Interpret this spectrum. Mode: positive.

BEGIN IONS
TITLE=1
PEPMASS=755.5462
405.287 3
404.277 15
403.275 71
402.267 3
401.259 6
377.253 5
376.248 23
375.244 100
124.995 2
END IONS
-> Ranked ion formulas (unconfirmed): C41H75N2O10+, score 0.14. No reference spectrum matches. tR 6.9 min.

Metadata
Sample origin: Homo sapiens
Mass spectrometer: maXis
Sample metadata: material: feces on swab; treatment: storage in 95% ethanol
Title: 20200205 FecalKit LCMS Evaluation
